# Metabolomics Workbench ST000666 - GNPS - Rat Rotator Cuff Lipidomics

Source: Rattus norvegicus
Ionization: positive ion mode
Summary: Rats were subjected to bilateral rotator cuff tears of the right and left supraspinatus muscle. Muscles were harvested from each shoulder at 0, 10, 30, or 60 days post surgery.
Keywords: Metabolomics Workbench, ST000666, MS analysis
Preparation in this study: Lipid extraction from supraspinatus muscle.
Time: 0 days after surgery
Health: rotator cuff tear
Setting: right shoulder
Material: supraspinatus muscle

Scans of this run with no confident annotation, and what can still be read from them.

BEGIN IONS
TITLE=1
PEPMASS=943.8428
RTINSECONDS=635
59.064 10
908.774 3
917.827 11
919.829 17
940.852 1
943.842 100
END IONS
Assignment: Tentative composition C59H111N2O6+. This ion alone may not settle the call.

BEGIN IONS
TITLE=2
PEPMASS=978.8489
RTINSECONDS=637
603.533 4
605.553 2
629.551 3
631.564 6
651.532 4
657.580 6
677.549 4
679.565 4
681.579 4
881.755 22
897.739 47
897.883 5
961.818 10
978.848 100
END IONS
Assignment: Tentative composition C63H112NO6+.

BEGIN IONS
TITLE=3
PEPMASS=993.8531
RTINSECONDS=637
631.565 7
651.538 4 C43H71O4+
657.583 6 C43H77O4+
677.543 5 C40H73N2O6+
679.562 4 C40H75N2O6+
681.584 4 C45H77O4+
881.757 5 C57H101O6+
897.731 7
908.774 100 C58H102NO6+ (loss of C5H11N)
961.820 10
978.849 88
993.854 19 C63H113N2O6+ (precursor)
END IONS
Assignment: Tentative composition C63H113N2O6+. This ion alone may not settle the call.

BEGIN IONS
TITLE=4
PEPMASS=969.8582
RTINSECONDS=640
59.064 7
599.502 15
601.519 24
603.534 13
605.549 7
627.535 16
629.550 33
631.566 50
633.580 2
655.568 2 C43H75O4+
911.804 7 C59H107O6+ (loss of C2H6N2)
928.832 8 C59H110NO6+ (loss of C2H3N)
969.859 100 C61H113N2O6+ (precursor)
END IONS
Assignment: Tentative composition C61H113N2O6+. This ion alone may not settle the call.

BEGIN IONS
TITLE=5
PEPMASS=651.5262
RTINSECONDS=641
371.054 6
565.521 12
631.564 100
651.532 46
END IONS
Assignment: Reads as inorganic or metal-containing ion.

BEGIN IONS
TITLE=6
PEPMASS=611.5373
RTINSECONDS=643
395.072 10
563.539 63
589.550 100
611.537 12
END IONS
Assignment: Reads as inorganic or metal-containing ion.

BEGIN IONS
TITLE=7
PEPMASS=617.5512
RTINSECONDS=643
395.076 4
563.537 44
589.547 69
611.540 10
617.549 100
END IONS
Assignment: Reads as inorganic or metal-containing ion.

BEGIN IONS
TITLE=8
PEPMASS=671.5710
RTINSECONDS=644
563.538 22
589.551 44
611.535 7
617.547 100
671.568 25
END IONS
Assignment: Ion formula C45H76NaO2+; adduct and structure open. This ion alone may not settle the call.
